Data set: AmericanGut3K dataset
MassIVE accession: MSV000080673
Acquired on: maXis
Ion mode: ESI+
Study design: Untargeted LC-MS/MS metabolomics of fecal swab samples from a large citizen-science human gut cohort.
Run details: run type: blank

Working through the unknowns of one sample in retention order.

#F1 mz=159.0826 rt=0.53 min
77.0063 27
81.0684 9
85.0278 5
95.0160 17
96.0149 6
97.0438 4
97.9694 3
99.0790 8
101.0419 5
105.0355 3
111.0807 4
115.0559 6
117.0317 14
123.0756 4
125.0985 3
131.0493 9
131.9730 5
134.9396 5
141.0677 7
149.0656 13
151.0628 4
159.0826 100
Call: Ion formula probably C8H15OS+. This spectrum alone may not be enough to confirm it.

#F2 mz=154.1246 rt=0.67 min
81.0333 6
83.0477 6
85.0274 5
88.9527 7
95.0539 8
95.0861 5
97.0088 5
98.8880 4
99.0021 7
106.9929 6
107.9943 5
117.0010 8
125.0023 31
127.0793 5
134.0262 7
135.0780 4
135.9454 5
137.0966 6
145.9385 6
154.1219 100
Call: Low-mass fragments fit 137.0966 C9H13O+, 95.0861 C7H11+.

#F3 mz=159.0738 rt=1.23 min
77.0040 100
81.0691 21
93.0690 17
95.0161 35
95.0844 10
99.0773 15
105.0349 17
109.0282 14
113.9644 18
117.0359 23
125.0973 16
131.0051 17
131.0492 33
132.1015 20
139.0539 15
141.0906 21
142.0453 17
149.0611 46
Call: No confident match or formula.

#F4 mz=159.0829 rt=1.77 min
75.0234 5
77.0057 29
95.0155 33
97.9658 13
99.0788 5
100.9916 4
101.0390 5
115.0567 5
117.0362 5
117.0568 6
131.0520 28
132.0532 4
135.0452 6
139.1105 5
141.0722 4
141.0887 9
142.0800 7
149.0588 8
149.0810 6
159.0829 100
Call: Losses from the precursor: H2O to 141.0722, C2H4 to 131.0520, C3H6 to 117.0362.

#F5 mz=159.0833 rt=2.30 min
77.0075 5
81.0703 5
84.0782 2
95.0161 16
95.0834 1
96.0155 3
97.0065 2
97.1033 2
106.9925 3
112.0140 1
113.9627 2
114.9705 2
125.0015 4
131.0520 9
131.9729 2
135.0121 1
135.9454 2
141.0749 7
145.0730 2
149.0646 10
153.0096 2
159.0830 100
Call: Ion formula probably C8H15OS+. A better scan would help confirm this.

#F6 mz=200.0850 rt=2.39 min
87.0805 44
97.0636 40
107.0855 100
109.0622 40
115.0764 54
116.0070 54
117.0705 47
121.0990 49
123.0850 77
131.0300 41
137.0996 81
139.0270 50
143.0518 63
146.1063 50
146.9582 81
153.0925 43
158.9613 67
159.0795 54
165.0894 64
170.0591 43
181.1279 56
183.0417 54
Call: Low-mass fragments fit 107.0855 C8H11+.

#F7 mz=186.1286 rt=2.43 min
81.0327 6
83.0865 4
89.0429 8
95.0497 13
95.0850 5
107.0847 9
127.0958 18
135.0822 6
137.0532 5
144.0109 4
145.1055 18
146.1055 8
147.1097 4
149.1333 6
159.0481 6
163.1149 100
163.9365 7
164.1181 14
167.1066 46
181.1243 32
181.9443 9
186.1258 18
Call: Low-mass fragments fit 107.0847 C8H11+, 95.0850 C7H11+.

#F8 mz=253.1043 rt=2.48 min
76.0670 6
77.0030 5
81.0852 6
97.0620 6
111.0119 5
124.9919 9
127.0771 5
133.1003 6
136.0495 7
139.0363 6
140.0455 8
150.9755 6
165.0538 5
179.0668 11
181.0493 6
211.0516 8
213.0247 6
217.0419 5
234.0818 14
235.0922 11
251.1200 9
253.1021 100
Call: Losses from the precursor: H2O to 235.0922. Low-mass fragments fit 133.1003 C10H13+.

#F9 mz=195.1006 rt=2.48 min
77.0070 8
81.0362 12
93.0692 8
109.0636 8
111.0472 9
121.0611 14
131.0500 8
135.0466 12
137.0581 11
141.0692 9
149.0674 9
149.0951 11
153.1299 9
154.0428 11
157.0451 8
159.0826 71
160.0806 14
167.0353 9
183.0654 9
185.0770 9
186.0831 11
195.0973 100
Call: Losses from the precursor: CH2O2 to 149.0951, 3 H2O to 141.0692. Low-mass fragments fit 93.0692 C7H9+.

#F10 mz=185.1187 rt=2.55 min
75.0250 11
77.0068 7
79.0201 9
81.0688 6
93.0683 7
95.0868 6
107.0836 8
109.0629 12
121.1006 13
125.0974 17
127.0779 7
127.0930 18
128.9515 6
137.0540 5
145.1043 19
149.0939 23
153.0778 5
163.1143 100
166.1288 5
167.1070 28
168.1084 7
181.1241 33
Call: Losses from the precursor: H2O to 167.1070, C2H4O2 to 125.0974. Low-mass fragments fit 121.1006 C9H13+.

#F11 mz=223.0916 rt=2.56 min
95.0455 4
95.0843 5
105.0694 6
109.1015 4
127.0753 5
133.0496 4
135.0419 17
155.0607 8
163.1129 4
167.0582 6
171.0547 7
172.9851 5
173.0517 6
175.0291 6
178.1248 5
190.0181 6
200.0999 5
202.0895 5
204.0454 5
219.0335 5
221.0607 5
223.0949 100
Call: Low-mass fragments fit 109.1015 C8H13+.

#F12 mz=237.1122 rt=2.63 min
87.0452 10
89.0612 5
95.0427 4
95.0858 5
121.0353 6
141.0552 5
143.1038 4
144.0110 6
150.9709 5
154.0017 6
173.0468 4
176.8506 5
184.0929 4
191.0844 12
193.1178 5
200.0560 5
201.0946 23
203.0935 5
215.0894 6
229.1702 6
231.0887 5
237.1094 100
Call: Low-mass fragments fit 141.0552 C7H9O3+, 95.0858 C7H11+.

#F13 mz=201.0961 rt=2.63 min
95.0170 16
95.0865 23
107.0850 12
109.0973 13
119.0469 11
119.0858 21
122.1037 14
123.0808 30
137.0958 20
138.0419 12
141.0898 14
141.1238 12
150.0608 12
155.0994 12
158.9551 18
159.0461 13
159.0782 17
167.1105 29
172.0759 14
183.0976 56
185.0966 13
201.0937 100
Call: Low-mass fragments fit 123.0808 C8H11O+.

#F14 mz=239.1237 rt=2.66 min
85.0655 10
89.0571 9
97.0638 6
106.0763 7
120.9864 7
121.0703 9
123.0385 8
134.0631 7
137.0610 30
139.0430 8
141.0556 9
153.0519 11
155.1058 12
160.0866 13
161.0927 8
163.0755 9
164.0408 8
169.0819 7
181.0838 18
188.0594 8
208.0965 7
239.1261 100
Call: Low-mass fragments fit 85.0655 C5H9O+.

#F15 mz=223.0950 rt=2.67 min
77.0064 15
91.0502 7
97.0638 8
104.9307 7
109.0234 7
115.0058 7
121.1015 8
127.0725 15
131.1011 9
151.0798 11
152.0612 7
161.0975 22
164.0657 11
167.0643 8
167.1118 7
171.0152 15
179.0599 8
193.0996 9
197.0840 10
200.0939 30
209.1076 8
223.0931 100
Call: Low-mass fragments fit 121.1015 C9H13+.

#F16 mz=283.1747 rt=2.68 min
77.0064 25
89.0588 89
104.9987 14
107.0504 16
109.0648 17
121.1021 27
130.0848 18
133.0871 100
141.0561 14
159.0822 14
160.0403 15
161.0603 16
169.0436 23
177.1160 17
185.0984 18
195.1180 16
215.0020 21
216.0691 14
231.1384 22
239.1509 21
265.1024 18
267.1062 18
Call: Low-mass fragments fit 89.0588 C4H9O2+.

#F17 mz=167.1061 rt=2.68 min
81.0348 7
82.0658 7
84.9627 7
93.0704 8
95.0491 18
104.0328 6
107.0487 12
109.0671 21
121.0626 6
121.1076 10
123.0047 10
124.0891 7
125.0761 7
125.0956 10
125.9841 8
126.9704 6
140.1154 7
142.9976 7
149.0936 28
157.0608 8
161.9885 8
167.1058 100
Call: Ion formula probably C10H15O2+.

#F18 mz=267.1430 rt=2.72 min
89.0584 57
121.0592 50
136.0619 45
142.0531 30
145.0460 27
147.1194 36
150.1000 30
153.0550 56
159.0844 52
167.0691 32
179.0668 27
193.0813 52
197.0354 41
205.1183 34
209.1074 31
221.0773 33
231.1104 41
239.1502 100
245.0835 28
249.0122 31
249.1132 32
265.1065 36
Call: No annotation.

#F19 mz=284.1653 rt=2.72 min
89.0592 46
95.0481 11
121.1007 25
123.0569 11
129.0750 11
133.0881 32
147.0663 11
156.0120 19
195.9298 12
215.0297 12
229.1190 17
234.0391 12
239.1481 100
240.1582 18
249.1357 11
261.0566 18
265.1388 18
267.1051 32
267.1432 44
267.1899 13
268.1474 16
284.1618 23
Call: Ion formula probably C18H22NO2+. Some main peaks are unassigned, so the spectrum may be mixed.

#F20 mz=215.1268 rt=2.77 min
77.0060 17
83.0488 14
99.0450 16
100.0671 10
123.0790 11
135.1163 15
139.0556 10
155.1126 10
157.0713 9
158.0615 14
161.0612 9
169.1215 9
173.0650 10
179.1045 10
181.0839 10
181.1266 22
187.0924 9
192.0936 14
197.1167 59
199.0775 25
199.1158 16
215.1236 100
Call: Losses from the precursor: H2O to 197.1167, 2 H2O to 179.1045, CH2O2 to 169.1215. Low-mass fragments fit 135.1163 C10H15+.

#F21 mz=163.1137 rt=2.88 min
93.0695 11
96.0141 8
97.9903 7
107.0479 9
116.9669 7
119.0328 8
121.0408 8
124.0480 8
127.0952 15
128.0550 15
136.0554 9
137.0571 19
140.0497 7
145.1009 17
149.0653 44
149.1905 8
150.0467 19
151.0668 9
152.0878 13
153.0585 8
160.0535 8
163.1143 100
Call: Unassigned.

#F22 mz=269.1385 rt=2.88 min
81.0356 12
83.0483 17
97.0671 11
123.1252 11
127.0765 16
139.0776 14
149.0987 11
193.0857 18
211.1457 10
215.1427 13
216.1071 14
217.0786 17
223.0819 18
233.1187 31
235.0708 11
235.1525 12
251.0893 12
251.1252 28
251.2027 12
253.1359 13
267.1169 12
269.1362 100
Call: Ion formula probably C14H21O5+.
